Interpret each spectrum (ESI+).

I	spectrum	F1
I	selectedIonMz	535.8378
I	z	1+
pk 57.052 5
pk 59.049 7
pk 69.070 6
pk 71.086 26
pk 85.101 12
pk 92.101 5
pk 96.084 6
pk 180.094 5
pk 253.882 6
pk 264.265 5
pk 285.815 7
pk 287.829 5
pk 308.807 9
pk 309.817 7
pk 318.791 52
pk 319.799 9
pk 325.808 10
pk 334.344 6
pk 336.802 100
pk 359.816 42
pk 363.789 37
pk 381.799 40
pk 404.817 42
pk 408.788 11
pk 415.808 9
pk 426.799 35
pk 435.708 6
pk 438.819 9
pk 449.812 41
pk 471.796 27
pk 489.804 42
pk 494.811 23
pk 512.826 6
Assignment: Likely inorganic or metal-containing ion. Elutes at 639 s.

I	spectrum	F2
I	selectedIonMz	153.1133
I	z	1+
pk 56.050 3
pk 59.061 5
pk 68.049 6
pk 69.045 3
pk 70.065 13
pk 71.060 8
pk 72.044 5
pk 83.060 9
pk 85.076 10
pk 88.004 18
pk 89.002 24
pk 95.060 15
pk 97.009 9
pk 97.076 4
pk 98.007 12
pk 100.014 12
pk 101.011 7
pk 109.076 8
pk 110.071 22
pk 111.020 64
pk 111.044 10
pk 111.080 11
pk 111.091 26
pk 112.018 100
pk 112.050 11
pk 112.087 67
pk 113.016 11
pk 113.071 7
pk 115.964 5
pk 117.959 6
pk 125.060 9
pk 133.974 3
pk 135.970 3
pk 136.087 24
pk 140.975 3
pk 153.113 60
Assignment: The ion is C7H13N4+. Some main peaks are unassigned, so the spectrum may be mixed. Elutes at 645 s.

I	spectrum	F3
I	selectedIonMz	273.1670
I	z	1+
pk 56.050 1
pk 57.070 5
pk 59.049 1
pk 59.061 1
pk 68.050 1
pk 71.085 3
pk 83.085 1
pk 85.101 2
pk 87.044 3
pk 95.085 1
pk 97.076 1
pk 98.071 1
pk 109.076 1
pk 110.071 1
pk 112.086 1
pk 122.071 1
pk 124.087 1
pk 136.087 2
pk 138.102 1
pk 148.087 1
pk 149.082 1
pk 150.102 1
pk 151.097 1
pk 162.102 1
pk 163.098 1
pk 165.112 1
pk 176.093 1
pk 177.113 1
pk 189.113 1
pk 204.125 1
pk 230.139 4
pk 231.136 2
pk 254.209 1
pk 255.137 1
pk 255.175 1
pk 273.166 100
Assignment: Tentative composition C12H26NaO5+. This ion alone may not settle the call. Elutes at 643 s.

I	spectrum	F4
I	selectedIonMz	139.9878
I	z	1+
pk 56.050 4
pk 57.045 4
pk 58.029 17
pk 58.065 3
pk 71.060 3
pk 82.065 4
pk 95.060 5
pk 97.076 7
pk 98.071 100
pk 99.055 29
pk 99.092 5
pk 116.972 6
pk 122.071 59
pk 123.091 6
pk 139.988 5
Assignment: Unassigned. Elutes at 640 s.

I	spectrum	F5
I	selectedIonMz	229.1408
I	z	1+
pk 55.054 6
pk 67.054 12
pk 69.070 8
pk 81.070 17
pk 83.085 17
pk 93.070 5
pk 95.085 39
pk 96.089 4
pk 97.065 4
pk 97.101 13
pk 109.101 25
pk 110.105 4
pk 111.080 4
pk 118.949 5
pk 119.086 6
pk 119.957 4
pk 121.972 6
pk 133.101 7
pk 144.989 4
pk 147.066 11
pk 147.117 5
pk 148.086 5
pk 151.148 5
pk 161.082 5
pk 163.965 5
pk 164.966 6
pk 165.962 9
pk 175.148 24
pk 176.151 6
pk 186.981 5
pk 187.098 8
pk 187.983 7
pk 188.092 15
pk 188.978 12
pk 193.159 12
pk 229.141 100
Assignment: By mass alone: 148.086 C8H10N3+. Elutes at 649 s.

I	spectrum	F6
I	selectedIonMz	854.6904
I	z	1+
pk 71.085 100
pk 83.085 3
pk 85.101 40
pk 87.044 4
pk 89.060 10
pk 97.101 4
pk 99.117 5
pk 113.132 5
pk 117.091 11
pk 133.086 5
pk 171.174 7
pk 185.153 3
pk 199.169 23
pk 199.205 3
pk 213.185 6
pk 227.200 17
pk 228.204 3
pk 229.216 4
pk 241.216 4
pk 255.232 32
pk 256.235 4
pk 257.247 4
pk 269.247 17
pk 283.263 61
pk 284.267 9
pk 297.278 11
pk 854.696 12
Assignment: By mass alone: 171.174 C11H23O+, 117.091 C6H13O2+, 89.060 C4H9O2+, 85.101 C6H13+, 71.085 C5H11+. Elutes at 646 s.

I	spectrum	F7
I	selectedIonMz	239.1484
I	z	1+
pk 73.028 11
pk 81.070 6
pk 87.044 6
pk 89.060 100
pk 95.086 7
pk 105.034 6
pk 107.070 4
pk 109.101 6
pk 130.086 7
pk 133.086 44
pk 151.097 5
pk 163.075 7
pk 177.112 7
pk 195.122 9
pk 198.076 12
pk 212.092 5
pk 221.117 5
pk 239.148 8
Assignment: Likely formula C10H22O6 ([M+H]+, ion C10H23O6+). Elutes at 651 s.
Assigned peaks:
  239.148 C10H23O6+ precursor
  195.122 C8H19O5+ loss of C2H4O
  177.112 C8H17O4+ loss of C2H6O2
  151.097 C6H15O4+ loss of C4H8O2
  109.101 C8H13+
  107.070 C4H11O3+
  105.034 C7H5O+
  95.086 C7H11+
  89.060 C4H9O2+
  87.044 C4H7O2+
  81.070 C6H9+
  73.028 C3H5O2+
Ranked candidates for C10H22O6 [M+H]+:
  43% pentaethylene glycol, OCCOCCOCCOCCOCCO
  57% none of these

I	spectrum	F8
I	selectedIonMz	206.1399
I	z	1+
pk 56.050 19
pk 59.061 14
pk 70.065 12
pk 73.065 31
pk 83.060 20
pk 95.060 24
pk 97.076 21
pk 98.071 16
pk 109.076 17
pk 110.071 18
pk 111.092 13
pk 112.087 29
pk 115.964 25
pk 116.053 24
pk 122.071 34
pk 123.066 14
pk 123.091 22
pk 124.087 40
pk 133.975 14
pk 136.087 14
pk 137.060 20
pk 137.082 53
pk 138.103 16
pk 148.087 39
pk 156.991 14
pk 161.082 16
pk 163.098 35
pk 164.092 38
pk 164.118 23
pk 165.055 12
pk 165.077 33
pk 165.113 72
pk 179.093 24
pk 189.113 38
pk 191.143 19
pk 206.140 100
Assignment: Tentative composition C10H16N5+. Elutes at 643 s.
Assigned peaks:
  206.140 C10H16N5+ precursor
  189.113 C10H13N4+ loss of NH3
  165.113 C8H13N4+ loss of C2H3N
  164.118 C9H14N3+ loss of CH2N2
  164.092 C7H10N5+ loss of C3H6
  163.098 C8H11N4+ loss of C2H5N
  161.082 C8H9N4+ loss of C2H7N
  148.087 C8H10N3+ loss of C2H6N2
  138.103 C7H12N3+ loss of C3H4N2
  137.082 C6H9N4+ loss of C4H7N
  136.087 C7H10N3+ loss of C3H6N2
  124.087 C6H10N3+ loss of C4H6N2
  123.091 C7H11N2+ loss of C3H5N3
  123.066 C5H7N4+ loss of C5H9N
  122.071 C6H8N3+ loss of C4H8N2
  112.087 C5H10N3+ loss of C5H6N2
  111.092 C6H11N2+ loss of C4H5N3
  110.071 C5H8N3+ loss of C5H8N2
  109.076 C6H9N2+ loss of C4H7N3
  98.071 C4H8N3+
  97.076 C5H9N2+
  95.060 C5H7N2+
  83.060 C4H7N2+
  70.065 C4H8N+
  59.061 C2H7N2+
  56.050 C3H6N+

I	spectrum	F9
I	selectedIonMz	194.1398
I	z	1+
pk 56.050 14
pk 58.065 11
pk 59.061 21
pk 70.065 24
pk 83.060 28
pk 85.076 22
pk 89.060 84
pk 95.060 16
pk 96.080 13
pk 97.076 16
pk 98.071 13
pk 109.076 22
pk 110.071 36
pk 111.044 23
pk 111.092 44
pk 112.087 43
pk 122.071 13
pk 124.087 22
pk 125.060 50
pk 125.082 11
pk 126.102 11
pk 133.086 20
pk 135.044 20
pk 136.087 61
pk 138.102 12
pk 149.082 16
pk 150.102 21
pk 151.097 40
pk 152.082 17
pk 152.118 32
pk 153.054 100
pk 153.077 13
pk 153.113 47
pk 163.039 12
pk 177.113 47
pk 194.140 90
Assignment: Tentative composition C9H16N5+. Elutes at 646 s.
Assigned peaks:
  194.140 C9H16N5+ precursor
  153.113 C7H13N4+ loss of C2H3N
  152.118 C8H14N3+ loss of CH2N2
  151.097 C7H11N4+ loss of C2H5N
  150.102 C8H12N3+ loss of CH4N2
  149.082 C7H9N4+ loss of C2H7N
  138.102 C7H12N3+ loss of C2H4N2
  136.087 C7H10N3+ loss of C2H6N2
  126.102 C6H12N3+ loss of C3H4N2
  125.082 C5H9N4+ loss of C4H7N
  124.087 C6H10N3+ loss of C3H6N2
  122.071 C6H8N3+ loss of C3H8N2
  112.087 C5H10N3+ loss of C4H6N2
  111.092 C6H11N2+ loss of C3H5N3
  110.071 C5H8N3+ loss of C4H8N2
  109.076 C6H9N2+ loss of C3H7N3
  98.071 C4H8N3+ loss of C5H8N2
  97.076 C5H9N2+ loss of C4H7N3
  96.080 C6H10N+ loss of C3H6N4
  95.060 C5H7N2+ loss of C4H9N3
  85.076 C4H9N2+
  83.060 C4H7N2+
  70.065 C4H8N+
  59.061 C2H7N2+
  58.065 C3H8N+
  56.050 C3H6N+

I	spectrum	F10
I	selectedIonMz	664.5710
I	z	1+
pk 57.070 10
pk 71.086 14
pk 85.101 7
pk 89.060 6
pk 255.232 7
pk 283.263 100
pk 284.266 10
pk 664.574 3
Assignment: Candidate ion formulas, none certain: C37H78NO8+ 0.68. If C37H78NO8+: peaks explained: 283.263 C18H35O2+, 255.232 C16H31O2+, 85.101 C6H13+, 71.086 C5H11+, 57.070 C4H9+. Elutes at 641 s.

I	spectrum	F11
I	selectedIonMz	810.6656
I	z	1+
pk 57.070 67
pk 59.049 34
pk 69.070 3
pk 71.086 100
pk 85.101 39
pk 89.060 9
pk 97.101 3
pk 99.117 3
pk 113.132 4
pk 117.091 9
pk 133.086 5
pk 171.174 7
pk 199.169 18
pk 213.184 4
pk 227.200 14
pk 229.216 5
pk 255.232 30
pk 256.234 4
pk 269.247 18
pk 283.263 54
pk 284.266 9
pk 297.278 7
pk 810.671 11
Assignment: By mass alone: 171.174 C11H23O+, 117.091 C6H13O2+, 89.060 C4H9O2+, 85.101 C6H13+, 71.086 C5H11+, 59.049 C3H7O+, 57.070 C4H9+. Elutes at 649 s.

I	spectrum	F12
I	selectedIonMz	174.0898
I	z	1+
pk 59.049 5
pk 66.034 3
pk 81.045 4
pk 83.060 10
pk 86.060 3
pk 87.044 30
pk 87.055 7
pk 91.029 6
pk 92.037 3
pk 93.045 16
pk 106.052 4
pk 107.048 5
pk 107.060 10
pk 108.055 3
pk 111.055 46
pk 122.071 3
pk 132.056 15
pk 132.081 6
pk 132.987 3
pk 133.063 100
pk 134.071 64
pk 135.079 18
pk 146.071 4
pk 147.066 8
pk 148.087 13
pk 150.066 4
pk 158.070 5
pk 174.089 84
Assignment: By mass alone: 147.066 C7H7N4+, 134.071 C7H8N3+, 132.081 C9H10N+, 132.056 C7H6N3+, 107.060 C6H7N2+, 59.049 C3H7O+. Elutes at 646 s.

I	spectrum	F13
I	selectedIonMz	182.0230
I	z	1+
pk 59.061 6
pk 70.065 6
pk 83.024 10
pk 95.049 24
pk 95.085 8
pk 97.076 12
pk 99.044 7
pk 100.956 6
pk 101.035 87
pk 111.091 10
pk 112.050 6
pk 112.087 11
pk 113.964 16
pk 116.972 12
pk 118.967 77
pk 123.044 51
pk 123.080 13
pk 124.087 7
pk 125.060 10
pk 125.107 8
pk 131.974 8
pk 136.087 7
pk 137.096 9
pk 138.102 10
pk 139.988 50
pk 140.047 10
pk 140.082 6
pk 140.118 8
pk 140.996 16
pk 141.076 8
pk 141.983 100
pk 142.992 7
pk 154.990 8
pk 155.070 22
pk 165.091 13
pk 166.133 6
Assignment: By mass alone: 101.035 C3H5N2O2+, 99.044 C5H7O2+, 70.065 C4H8N+, 59.061 C2H7N2+. Elutes at 649 s.

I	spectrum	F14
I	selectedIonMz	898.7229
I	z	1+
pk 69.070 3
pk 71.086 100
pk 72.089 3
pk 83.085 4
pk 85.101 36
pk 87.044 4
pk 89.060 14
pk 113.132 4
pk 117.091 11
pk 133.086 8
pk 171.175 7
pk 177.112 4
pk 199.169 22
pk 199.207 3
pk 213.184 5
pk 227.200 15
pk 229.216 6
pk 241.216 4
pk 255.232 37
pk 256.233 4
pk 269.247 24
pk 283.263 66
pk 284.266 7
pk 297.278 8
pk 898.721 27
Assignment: By mass alone: 171.175 C11H23O+, 117.091 C6H13O2+, 89.060 C4H9O2+, 85.101 C6H13+, 71.086 C5H11+. Elutes at 642 s.

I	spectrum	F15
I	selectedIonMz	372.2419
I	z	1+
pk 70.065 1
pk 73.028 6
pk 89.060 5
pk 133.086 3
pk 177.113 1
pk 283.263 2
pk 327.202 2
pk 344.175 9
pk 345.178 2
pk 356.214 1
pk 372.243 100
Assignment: Tentative composition C25H30N3+. Elutes at 646 s.

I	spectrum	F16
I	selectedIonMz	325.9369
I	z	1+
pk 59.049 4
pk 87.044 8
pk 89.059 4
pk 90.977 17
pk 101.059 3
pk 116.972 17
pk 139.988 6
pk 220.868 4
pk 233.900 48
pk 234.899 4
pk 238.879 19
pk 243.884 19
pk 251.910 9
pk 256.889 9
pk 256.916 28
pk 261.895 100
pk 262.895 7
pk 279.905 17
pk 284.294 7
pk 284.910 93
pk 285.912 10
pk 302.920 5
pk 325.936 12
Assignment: Likely inorganic or metal-containing ion. Elutes at 652 s.

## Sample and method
Source given for the study: built environment
Acquired on: Q Exactive
Preparation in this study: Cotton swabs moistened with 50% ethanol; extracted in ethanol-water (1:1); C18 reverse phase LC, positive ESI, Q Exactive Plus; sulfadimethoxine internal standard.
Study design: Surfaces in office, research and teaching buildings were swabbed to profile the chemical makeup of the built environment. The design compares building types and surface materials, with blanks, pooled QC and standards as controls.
Setting: office building
Method: C18 positive ESI Q Exactive Plus
Surface location: water_fountain
Material: metal surface swab
Extract: 50% ethanol
Dataset: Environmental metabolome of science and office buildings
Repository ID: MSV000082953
